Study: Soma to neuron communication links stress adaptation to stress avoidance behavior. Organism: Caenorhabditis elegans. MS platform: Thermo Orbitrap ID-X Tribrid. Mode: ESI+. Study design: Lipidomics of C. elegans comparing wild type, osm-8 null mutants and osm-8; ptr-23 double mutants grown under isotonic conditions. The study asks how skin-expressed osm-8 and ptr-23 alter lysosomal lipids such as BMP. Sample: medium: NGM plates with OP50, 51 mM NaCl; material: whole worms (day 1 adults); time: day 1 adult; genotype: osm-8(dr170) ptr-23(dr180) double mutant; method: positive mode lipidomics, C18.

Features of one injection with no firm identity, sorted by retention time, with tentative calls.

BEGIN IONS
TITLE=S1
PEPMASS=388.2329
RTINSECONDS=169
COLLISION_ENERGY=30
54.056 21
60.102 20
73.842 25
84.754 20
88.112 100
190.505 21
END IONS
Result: Ion formula probably C19H34NO7+. Another ion of the same compound would help confirm this. The spectrum may be mixed.

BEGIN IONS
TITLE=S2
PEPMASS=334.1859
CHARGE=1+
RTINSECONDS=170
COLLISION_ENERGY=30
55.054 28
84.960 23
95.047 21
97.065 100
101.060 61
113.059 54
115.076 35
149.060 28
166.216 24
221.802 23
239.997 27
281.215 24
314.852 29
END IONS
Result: Ion formula probably C15H28NO7+. Estimated probability 0.63.
Annotated peaks: 149.060 C9H9O2+; 115.076 C6H11O2+; 113.059 C6H9O2+; 101.060 C5H9O2+; 97.065 C6H9O+; 55.054 C4H7+

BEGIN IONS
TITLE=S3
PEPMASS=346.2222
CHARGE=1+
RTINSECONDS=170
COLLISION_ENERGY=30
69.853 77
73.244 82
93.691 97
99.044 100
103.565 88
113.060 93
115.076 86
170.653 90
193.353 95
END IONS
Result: Composition C17H32NO6+; not identified further. Much of the strong signal is not assigned to this ion.

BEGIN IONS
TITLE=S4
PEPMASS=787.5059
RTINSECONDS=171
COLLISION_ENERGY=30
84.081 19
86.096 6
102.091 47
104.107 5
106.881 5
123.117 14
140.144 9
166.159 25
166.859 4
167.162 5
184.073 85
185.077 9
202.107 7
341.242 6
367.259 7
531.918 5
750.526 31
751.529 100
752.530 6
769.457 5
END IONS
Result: Mass differences fit HCl to 751.529. By mass alone: 166.159 C11H20N+, 102.091 C5H12NO+, 86.096 C5H12N+, 84.081 C5H10N+. The spectrum may be mixed.

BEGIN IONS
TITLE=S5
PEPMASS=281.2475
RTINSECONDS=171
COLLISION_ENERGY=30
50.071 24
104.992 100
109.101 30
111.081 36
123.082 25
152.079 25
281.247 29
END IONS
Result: Ion formula probably C18H33O2+. The spectrum may be mixed.

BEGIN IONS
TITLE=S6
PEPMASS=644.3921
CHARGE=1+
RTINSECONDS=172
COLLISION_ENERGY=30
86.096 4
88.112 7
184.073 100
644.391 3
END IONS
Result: A weak lead: PS 27:2, C33H60NO10P, [M+H-H2O]+. Another ion of the same compound would help confirm this. Estimated probability 0.50.
Annotated peaks: 644.391 C33H59NO9P+ precursor; 184.073 C5H15NO4P+; 88.112 C5H14N+

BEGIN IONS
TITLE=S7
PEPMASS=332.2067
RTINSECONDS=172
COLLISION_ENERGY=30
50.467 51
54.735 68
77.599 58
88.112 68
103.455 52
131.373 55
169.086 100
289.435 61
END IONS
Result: Ion formula probably C16H30NO6+. A better scan would help confirm this. Much of the strong signal is not assigned to this ion.

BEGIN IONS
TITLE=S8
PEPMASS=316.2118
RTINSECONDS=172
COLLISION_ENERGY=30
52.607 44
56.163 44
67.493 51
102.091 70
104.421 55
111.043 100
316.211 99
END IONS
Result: Composition C16H30NO5+; not identified further. A better scan would help confirm this. The spectrum may be mixed.

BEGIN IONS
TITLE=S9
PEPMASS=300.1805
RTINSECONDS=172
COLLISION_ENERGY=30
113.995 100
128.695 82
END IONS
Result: Ion formula probably C15H26NO5+. A better scan would help confirm this. Estimated probability 0.88.
Annotated peaks: 113.995 C4H2O4+•

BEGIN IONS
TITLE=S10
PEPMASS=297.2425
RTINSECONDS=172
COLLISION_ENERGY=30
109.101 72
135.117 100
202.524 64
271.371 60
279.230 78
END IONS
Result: A weak lead: FA 18:2;O, C18H32O3, [M+H]+. The spectrum may be mixed.

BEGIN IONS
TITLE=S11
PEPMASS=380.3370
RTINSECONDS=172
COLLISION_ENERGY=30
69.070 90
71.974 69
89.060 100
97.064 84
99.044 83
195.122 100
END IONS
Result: Tentatively 3,6,9,12-Tetraoxatetracosan-1-ol, CCCCCCCCCCCCOCCOCCOCCOCCO or a related isomer (C20H42O5, [M+NH4]+). Estimated probability 0.57. The spectrum may be mixed.
Annotated peaks: 195.122 C8H19O5+; 99.044 C5H7O2+; 97.064 C6H9O+; 69.070 C5H9+
Possible structures for C20H42O5 [M+NH4]+ (probability): 3,6,9,12-Tetraoxatetracosan-1-ol, CCCCCCCCCCCCOCCOCCOCCOCCO 57%; none of these 43%

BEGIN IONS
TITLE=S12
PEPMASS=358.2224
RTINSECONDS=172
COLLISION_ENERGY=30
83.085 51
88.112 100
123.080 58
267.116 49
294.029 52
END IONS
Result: Ion formula probably C18H32NO6+. Another ion of the same compound would help confirm this. Estimated probability 0.89. The spectrum may be mixed.
Annotated peaks: 123.080 C8H11O+; 88.112 C5H14N+; 83.085 C6H11+

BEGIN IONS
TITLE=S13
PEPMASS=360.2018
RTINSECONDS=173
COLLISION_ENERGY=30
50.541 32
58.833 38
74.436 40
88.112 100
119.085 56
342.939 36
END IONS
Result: Ion formula probably C17H30NO7+. A better scan would help confirm this. Estimated probability 0.83. The spectrum may be mixed.
Annotated peaks: 119.085 C9H11+; 88.112 C5H14N+

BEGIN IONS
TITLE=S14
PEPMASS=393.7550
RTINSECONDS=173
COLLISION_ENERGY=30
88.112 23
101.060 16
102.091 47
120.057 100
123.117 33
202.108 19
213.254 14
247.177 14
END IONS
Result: By mass alone: 123.117 C9H15+, 102.091 C5H12NO+, 88.112 C5H14N+. The spectrum may be mixed.

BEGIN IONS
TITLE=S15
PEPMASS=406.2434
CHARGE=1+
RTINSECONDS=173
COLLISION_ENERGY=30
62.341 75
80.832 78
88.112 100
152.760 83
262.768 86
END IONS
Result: Ion formula probably C19H36NO8+. A better scan would help confirm this. Much of the strong signal is not assigned to this ion.

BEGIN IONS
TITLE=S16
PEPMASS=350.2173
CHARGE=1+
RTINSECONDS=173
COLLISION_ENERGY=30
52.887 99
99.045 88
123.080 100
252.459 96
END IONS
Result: Ion formula probably C16H32NO7+. Much of the strong signal is not assigned to this ion.

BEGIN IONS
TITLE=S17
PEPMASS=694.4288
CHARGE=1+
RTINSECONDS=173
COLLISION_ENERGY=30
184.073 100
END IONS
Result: Ion formula probably C34H65NO11P+. Another ion of the same compound would help confirm this. Estimated probability 0.66.
Annotated peaks: 184.073 C5H15NO4P+

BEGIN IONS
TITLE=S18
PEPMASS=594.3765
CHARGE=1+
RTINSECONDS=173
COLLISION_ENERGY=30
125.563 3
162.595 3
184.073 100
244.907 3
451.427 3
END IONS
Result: A weak lead: PC 21:1;O, C29H56NO9P, [M+H]+. Estimated probability 0.52.
Annotated peaks: 184.073 C5H15NO4P+

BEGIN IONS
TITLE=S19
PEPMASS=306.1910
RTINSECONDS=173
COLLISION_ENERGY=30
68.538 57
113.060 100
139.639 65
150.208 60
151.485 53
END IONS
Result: Composition C14H28NO6+; not identified further. A better scan would help confirm this. Much of the strong signal is not assigned to this ion.
